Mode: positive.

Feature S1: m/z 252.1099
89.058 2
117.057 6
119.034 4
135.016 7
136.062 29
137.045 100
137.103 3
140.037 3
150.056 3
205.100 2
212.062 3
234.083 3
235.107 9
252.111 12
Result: Tentatively Deoxyadenosine, Nc1ncnc2c1ncn2C1CC(O)C(CO)O1 (C10H13N5O3, [M+H]+). A better scan would help confirm this. RT 0.8 min.
Assigned peaks: 136.062 C5H6N5+; 137.045 C5H5N4O+; 252.111 C10H14N5O3+ precursor
Ranked candidates for C10H13N5O3 [M+H]+: Deoxyadenosine, Nc1ncnc2c1ncn2C1CC(O)C(CO)O1 (51%); 5'-deoxyadenosine, CC1OC(n2cnc3c(N)ncnc32)C(O)C1O (4%); cordycepin, Nc1ncnc2c1ncn2C1OC(CO)CC1O (3%); something else (42%)

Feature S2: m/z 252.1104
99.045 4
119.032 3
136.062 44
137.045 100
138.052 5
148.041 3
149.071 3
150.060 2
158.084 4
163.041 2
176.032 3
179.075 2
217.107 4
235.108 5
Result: [M+H]+ of C10H13N5O3; a weak lead is Deoxyadenosine, Nc1ncnc2c1ncn2C1CC(O)C(CO)O1 or something close to it. RT 0.8 min.
Assigned peaks: 136.062 C5H6N5+; 137.045 C5H5N4O+
Ranked candidates for C10H13N5O3 [M+H]+: cordycepin, Nc1ncnc2c1ncn2C1OC(CO)CC1O (28%); Deoxyadenosine, Nc1ncnc2c1ncn2C1CC(O)C(CO)O1 (7%); 5'-deoxyadenosine, CC1OC(n2cnc3c(N)ncnc32)C(O)C1O (5%); something else (60%)

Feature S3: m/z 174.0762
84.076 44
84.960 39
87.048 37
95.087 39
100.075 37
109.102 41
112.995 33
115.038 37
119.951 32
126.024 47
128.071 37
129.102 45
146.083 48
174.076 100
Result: Ion formula probably C7H12NO4+. RT 0.8 min.

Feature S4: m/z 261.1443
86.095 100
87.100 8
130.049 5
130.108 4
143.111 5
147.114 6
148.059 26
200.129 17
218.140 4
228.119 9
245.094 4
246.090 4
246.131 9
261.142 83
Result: Likely formula C11H20N2O5 ([M+H]+, ion C11H21N2O5+). RT 0.8 min.

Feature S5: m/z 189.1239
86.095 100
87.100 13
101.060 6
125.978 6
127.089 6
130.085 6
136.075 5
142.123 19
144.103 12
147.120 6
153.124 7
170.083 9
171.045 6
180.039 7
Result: Ion formula probably C8H17N2O3+. Possibly formed in the source. Some main peaks are unassigned, so the spectrum may be mixed. RT 0.9 min.

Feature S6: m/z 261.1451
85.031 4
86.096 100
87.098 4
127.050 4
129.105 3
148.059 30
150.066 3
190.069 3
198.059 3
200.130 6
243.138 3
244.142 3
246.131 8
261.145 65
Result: Likely formula C11H20N2O5 ([M+H]+, ion C11H21N2O5+). A better scan would help confirm this. RT 0.9 min.
Assigned peaks: 86.096 C5H12N+; 148.059 C5H10NO4+; 261.145 C11H21N2O5+ precursor

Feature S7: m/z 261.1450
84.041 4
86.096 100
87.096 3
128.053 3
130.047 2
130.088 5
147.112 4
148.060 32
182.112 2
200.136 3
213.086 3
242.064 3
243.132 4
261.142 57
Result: Small ions: 86.096 C5H12N+. Possible markers: 86.096 (leucine or isoleucine immonium). Candidate ion formulas, none certain: C11H21N2O5+ 0.28. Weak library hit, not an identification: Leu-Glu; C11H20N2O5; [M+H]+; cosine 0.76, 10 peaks. RT 0.9 min.

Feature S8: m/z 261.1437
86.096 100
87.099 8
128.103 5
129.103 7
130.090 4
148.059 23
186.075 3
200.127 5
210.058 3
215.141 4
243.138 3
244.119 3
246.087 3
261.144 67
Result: Likely formula C11H20N2O5 ([M+H]+, ion C11H21N2O5+). A better scan would help confirm this. RT 0.9 min.
Assigned peaks: 86.096 C5H12N+; 129.103 C6H13N2O+; 200.127 C10H18NO3+ (loss of CH3NO2); 261.144 C11H21N2O5+ precursor

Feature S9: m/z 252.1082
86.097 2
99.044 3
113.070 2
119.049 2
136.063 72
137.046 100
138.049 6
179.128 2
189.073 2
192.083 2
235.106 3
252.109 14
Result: Tentatively Deoxyadenosine, Nc1ncnc2c1ncn2C1CC(O)C(CO)O1 (C10H13N5O3, [M+H]+). RT 0.9 min.
Assigned peaks: 136.063 C7H8N2O+•; 137.046 C5H5N4O+; 252.109 C10H14N5O3+ precursor
Ranked candidates for C10H13N5O3 [M+H]+: Deoxyadenosine, Nc1ncnc2c1ncn2C1CC(O)C(CO)O1 (56%); 5'-deoxyadenosine, CC1OC(n2cnc3c(N)ncnc32)C(O)C1O (4%); cordycepin, Nc1ncnc2c1ncn2C1OC(CO)CC1O (4%); something else (36%)

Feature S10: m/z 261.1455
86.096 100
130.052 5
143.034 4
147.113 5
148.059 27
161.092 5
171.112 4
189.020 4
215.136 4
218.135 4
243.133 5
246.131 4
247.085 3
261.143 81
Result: [M+H]+ of C11H20N2O5; a weak lead is Leu-Glu, CC(C)CC(N)C(=O)NC(CCC(=O)O)C(=O)O or something close to it. Class: Carboxylic acids and derivatives. RT 0.9 min.
Assigned peaks: 86.096 C5H12N+; 147.113 C6H15N2O2+; 161.092 C6H13N2O3+; 171.112 C8H15N2O2+ (loss of C3H6O3); 243.133 C11H19N2O4+ (loss of H2O); 261.143 C11H21N2O5+ precursor
Ranked candidates for C11H20N2O5 [M+H]+: Isoleucylglutamate, CCC(C)C(N)C(=O)NC(CCC(=O)O)C(=O)O (16%); Leu-Glu, CC(C)CC(N)C(=O)NC(CCC(=O)O)C(=O)O (8%); something else (76%)

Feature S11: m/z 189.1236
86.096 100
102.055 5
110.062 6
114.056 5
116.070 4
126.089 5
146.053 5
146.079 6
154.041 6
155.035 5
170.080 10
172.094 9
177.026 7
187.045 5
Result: Likely formula C8H16N2O3 ([M+H]+, ion C8H17N2O3+). RT 0.9 min.
Assigned peaks: 86.096 C5H12N+; 102.055 C4H8NO2+ (loss of C4H9NO); 116.070 C5H10NO2+ (loss of C3H7NO)

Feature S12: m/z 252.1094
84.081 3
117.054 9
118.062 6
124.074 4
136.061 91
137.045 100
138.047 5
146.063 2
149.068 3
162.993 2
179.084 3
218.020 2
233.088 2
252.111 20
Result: Tentatively Deoxyadenosine, Nc1ncnc2c1ncn2C1CC(O)C(CO)O1 (C10H13N5O3, [M+H]+). RT 1.0 min.
Assigned peaks: 117.054 C5H9O3+; 136.061 C5H6N5+; 137.045 C5H5N4O+; 252.111 C10H14N5O3+ precursor
Ranked candidates for C10H13N5O3 [M+H]+: Deoxyadenosine, Nc1ncnc2c1ncn2C1CC(O)C(CO)O1 (57%); 5'-deoxyadenosine, CC1OC(n2cnc3c(N)ncnc32)C(O)C1O (4%); cordycepin, Nc1ncnc2c1ncn2C1OC(CO)CC1O (4%); something else (35%)

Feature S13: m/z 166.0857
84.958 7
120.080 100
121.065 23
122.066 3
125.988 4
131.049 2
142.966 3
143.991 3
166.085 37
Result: Ion formula C9H12NO2+; adduct and structure open. A better scan would help confirm this. RT 1.0 min.
Assigned peaks: 120.080 C8H10N+ (loss of CH2O2); 121.065 C8H9O+ (loss of CH3NO); 166.085 C9H12NO2+ precursor
Ranked candidates: Cinnamic acid, O=C(O)C=Cc1ccccc1 as [M+NH4]+ (27%); Phenylalanine, NC(Cc1ccccc1)C(=O)O as [M+H]+ (10%); something else (63%)

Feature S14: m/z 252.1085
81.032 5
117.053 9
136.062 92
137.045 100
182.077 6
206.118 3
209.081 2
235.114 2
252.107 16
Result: Tentatively Deoxyadenosine, Nc1ncnc2c1ncn2C1CC(O)C(CO)O1 (C10H13N5O3, [M+H]+). RT 1.0 min.
Assigned peaks: 136.062 C5H6N5+; 137.045 C5H5N4O+; 252.107 C10H14N5O3+ precursor
Ranked candidates for C10H13N5O3 [M+H]+: Deoxyadenosine, Nc1ncnc2c1ncn2C1CC(O)C(CO)O1 (52%); cordycepin, Nc1ncnc2c1ncn2C1OC(CO)CC1O (10%); 5'-deoxyadenosine, CC1OC(n2cnc3c(N)ncnc32)C(O)C1O (7%); something else (31%)

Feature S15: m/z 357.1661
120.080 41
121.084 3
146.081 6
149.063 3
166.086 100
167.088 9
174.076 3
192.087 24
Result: Small ions: 146.081 C6H12NO3+, 120.080 C8H10N+. Possible markers: 120.080 (phenylalanine immonium). No confident formula. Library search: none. RT 1.1 min.

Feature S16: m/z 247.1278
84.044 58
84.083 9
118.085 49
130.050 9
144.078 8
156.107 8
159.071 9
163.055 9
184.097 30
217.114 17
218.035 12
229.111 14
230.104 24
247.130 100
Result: Neutral losses: C5H7NO3 to 118.085. Small ions: 130.050 C5H8NO3+, 84.044 C4H6NO+. Possible markers: 84.044 (glutamate or glutamine fragment). No confident formula. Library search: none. RT 1.1 min.

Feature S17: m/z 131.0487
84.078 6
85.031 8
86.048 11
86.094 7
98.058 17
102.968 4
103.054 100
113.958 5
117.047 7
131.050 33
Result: Likely formula C9H6O ([M+H]+, ion C9H7O+). RT 1.1 min.
Assigned peaks: 103.054 C8H7+ (loss of CO); 131.050 C9H7O+ precursor
Ranked candidates for C9H8O2 [M+H-H2O]+: Cinnamic acid, O=C(O)C=Cc1ccccc1 (19%); something else (81%)

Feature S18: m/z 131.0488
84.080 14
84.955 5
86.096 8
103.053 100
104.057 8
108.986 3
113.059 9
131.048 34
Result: Neutral losses: CO to 103.053. Small ions: 84.080 C5H10N+. No confident formula. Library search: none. RT 1.1 min.

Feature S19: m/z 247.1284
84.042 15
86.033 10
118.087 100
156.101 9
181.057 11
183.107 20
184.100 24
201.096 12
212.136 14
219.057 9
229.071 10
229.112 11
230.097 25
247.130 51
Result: Likely formula C10H18N2O5 ([M+H]+, ion C10H19N2O5+). RT 1.1 min.

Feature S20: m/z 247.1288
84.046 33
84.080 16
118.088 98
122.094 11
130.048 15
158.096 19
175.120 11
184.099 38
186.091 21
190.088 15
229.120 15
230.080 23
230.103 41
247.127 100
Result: Likely formula C10H18N2O5 ([M+H]+, ion C10H19N2O5+). Some main peaks are unassigned, so the spectrum may be mixed. RT 1.1 min.

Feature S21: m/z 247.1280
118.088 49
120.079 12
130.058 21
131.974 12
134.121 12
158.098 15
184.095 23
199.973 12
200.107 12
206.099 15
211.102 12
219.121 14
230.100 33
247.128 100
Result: Ion formula C10H19N2O5+; adduct and structure open. A better scan would help confirm this. RT 1.1 min.

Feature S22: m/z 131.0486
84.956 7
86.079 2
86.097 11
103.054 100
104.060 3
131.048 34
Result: Neutral losses: CO to 103.054. Small ions: 103.054 C8H7+. No confident formula. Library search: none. RT 1.1 min.

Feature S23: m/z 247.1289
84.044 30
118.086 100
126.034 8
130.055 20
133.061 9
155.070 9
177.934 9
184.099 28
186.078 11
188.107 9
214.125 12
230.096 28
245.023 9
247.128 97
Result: Ion formula C10H19N2O5+; adduct and structure open. A better scan would help confirm this. RT 1.1 min.
Assigned peaks: 84.044 C4H6NO+; 118.086 C5H12NO2+; 133.061 C4H9N2O3+; 155.070 C8H11O3+ (loss of C2H8N2O2); 247.128 C10H19N2O5+ precursor
Ranked candidates for C10H18N2O5 [M+H]+: gamma-glutamylvaline, CC(C)C(NC(=O)CCC(N)C(=O)O)C(=O)O (30%); 2-amino-5-[[(1S)-1-carboxybutyl]amino]-5-oxopentanoic acid, CCCC(NC(=O)CCC(N)C(=O)O)C(=O)O (19%); something else (51%)

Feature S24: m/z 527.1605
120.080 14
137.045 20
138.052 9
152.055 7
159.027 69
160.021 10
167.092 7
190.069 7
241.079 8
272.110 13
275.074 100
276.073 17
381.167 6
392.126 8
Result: Small ions: 120.080 C8H10N+. Candidate ion formulas, none certain: C23H32N2O8PS+ 0.20. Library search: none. RT 1.1 min.

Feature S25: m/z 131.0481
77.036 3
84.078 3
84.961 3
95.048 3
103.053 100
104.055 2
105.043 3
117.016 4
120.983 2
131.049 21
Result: Neutral losses: CO to 103.053. Small ions: 103.053 C8H7+. No confident formula. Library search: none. RT 1.2 min.

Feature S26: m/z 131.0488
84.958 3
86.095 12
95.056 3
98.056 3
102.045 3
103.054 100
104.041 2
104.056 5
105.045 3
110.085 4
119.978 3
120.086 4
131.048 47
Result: Neutral losses: CO to 103.054. Small ions: 103.054 C8H7+. No confident formula. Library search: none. RT 1.2 min.

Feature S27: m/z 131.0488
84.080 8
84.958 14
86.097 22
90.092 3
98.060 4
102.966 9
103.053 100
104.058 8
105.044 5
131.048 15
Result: Neutral losses: CO to 103.053. No confident formula. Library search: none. RT 1.2 min.

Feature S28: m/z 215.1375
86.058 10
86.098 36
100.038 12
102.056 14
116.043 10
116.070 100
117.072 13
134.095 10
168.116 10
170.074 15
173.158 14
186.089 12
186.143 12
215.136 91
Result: Small ions: 116.070 C5H10NO2+. No confident formula. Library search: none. RT 1.2 min.

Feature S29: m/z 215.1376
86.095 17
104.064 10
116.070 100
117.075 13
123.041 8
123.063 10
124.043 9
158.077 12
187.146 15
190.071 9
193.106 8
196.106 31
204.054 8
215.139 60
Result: Likely formula C10H18N2O3 ([M+H]+, ion C10H19N2O3+). A better scan would help confirm this. RT 1.2 min.
Assigned peaks: 116.070 C5H10NO2+ (loss of C5H9NO); 215.139 C10H19N2O3+ precursor
Ranked candidates for C10H18N2O3 [M+H]+: Valylproline, CC(C)C(N)C(=O)N1CCCC1C(=O)O (10%); something else (90%)

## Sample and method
Sample origin: Homo sapiens
Instrument: maXis impact HD
Preparation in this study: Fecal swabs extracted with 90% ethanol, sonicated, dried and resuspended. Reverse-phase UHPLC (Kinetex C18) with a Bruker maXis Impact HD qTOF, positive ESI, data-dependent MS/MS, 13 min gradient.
Extract: 90% ethanol-water
Material: stool (fecal swab)
Method: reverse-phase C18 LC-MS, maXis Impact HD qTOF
Dataset: American Gut Phase 1 - Metabolomics
